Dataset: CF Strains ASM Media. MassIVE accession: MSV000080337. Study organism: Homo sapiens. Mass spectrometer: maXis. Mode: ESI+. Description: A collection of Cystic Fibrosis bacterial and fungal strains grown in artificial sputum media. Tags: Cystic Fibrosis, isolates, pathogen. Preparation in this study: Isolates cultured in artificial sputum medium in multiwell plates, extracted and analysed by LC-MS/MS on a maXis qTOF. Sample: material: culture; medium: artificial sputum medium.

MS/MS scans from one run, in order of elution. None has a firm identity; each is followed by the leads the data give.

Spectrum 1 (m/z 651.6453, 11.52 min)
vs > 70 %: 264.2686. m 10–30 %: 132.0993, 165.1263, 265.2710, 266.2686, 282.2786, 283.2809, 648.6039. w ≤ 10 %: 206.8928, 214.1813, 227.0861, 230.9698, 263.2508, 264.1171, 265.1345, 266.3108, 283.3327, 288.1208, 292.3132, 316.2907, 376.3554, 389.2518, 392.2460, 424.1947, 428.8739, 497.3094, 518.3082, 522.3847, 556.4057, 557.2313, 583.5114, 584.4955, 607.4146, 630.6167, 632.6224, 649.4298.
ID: Best ion formula, uncertain: C42H84NO3+. What was isolated is the M+1 isotope of that ion. Estimated probability 0.56.

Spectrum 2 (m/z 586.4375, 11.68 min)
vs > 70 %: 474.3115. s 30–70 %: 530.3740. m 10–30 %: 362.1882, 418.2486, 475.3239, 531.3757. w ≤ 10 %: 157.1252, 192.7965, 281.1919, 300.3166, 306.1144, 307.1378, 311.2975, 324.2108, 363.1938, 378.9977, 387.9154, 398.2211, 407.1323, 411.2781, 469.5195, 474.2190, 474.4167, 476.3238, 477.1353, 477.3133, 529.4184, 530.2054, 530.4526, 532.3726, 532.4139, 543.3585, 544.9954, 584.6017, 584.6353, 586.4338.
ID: Neutral losses: C4H8 to 530.3740. Best ion formula, uncertain: C38H56N3O2+. This scan alone may not settle the call. Estimated probability 0.88.

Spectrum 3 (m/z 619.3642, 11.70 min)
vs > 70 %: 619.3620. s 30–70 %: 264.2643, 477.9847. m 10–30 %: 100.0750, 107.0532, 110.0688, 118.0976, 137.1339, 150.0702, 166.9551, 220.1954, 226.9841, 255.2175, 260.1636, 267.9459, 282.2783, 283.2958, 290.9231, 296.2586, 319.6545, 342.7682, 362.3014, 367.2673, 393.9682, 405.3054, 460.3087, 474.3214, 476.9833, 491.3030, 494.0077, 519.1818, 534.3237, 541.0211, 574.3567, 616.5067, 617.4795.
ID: Fragments with one fitting formula: 137.1339 C10H17+, 118.0976 C4H12N3O+.

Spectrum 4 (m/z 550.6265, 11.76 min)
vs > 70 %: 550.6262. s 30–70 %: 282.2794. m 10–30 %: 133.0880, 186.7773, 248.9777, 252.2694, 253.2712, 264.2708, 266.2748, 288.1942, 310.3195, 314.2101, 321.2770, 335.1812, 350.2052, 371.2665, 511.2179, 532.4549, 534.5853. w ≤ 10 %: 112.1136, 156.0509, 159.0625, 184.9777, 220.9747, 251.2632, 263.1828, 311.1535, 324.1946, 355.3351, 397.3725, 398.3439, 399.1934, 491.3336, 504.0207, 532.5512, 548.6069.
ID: Best ion formula, uncertain: C38H80N+. This scan alone may not settle the call. Some main peaks are unassigned, so the spectrum may be mixed.

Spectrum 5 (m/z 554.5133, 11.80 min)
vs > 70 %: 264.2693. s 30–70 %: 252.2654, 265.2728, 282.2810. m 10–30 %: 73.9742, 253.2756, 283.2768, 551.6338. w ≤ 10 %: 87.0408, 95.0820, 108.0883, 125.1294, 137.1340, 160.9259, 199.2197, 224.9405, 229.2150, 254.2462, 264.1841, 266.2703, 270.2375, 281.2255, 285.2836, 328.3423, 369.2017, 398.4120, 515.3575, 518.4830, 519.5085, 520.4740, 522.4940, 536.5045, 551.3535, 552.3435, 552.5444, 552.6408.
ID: Main product ions: 282.2810 C18H36NO+, 264.2693 C18H34N+, 229.2150 C14H29O2+. Likely the lipid Cer 34:1;O3 (C34H67NO4, [M+H]+). Estimated probability 0.75.

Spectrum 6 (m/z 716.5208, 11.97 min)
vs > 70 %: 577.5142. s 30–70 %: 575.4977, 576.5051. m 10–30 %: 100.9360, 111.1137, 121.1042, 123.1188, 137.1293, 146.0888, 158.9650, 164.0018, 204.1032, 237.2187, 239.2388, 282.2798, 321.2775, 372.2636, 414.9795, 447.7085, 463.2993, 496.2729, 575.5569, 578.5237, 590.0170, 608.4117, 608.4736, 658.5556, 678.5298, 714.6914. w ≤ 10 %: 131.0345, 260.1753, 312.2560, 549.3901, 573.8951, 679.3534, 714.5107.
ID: Neutral losses: C2H8NO4P to 575.4977. Main product ions: 372.2636 C20H39NO3P+, 282.2798 C18H36NO+, 239.2388 C16H31O+. Best ion formula, uncertain: C39H75NO8P+. Likely class: Glycerophospholipids. Estimated probability 0.84.

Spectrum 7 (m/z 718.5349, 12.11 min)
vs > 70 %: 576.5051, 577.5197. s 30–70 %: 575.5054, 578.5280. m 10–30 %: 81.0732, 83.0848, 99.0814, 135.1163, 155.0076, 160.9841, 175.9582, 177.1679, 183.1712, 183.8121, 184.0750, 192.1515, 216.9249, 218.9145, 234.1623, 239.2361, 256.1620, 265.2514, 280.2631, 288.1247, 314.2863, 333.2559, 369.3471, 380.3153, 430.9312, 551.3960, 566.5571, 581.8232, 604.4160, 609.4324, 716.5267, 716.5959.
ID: Neutral losses: C2H8NO4P to 577.5197. Best ion formula, uncertain: C39H77NO8P+. Likely class: Glycerophospholipids. Estimated probability 0.75.

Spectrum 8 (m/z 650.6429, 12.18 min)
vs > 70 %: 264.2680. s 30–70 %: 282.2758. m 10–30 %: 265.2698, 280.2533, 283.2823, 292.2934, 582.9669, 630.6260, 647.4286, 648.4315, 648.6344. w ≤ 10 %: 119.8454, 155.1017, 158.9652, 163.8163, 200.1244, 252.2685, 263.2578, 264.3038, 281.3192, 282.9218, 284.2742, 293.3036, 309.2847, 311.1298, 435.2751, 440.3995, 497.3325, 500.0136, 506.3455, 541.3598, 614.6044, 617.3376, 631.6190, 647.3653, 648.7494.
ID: Assigned ions: 264.2680 C18H34N+, 252.2685 C17H34N+. Likely the lipid Cer 42:1;O2 (C42H83NO3, [M+H]+). Some main peaks are unassigned, so the spectrum may be mixed.

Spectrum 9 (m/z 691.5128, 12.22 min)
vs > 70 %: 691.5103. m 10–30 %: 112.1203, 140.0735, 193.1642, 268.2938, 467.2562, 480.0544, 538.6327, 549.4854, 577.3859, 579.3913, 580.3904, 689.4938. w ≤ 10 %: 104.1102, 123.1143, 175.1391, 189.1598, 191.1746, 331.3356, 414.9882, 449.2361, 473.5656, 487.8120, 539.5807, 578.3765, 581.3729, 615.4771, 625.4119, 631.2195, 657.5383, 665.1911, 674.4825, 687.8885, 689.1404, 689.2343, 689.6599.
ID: Neutral losses: NH3 to 674.4825. Ranked ion formulas (unconfirmed): C36H71N2O10+ (score 0.21, explains 40%).

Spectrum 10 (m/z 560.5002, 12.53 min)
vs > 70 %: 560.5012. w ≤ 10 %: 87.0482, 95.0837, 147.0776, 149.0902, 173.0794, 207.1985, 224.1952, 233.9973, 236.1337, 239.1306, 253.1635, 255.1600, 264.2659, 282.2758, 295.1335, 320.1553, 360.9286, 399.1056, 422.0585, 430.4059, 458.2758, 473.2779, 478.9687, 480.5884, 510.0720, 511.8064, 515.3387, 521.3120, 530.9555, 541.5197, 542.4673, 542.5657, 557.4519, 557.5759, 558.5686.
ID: Ion formula C34H67NNaO3+; adduct and structure open. This ion alone may not settle the call.

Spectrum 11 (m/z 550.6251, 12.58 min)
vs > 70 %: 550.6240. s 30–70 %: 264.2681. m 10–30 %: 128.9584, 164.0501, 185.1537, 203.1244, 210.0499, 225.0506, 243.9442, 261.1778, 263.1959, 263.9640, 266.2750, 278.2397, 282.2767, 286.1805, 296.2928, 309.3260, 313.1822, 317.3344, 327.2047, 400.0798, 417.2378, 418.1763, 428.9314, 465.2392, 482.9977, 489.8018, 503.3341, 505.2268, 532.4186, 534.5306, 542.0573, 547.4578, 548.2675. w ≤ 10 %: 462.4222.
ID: Best ion formula, uncertain: C38H80N+. This scan alone may not settle the call. Some main peaks are unassigned, so the spectrum may be mixed.

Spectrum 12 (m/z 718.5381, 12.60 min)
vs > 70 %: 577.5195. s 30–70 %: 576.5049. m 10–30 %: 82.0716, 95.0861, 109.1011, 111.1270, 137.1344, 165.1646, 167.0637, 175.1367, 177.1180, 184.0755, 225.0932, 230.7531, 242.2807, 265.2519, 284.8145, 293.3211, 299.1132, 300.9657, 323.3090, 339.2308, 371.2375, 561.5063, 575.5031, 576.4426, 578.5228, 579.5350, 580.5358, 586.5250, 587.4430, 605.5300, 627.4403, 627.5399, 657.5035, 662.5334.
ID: Neutral losses: C2H8NO4P to 577.5195. Fragment formulas: 579.5350 C37H71O4+, 577.5195 C37H69O4+, 575.5031 C37H67O4+. Best ion formula, uncertain: C39H77NO8P+. Estimated probability 0.89.

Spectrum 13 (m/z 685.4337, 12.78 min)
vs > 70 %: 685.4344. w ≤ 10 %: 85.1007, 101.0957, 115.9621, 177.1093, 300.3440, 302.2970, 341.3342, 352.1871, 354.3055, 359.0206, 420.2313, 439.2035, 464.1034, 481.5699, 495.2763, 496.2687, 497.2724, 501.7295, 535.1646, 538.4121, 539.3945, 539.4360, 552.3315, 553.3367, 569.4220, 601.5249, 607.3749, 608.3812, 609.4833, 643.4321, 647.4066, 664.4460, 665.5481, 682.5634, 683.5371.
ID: Ion formula C42H63NaO4P+; adduct and structure open. This ion alone may not settle the call.

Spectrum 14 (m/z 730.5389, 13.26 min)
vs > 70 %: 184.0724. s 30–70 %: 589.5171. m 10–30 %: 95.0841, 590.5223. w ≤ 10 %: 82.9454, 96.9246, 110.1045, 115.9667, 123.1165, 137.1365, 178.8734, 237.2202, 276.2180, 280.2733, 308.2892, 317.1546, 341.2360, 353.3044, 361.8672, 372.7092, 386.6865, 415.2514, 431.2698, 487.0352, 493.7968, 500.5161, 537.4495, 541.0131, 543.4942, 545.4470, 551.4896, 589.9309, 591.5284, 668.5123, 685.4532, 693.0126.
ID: Neutral losses: C2H8NO4P to 589.5171. Fragments: 590.5223 C34H73NO4P+, 589.5171 C38H69O4+, 184.0724 C5H15NO4P+, 123.1165 C9H15+. Best ion formula, uncertain: C40H77NO8P+. Estimated probability 0.90.

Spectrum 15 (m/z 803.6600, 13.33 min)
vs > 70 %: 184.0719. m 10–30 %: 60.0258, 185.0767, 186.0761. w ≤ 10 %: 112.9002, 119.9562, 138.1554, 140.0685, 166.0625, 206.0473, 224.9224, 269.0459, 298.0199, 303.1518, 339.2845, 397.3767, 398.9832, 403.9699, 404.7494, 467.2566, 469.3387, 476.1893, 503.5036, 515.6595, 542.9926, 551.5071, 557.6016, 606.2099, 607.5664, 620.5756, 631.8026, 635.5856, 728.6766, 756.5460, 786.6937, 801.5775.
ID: Best ion formula, uncertain: C45H92N2O7P+. This scan alone may not settle the call. Estimated probability 0.90.
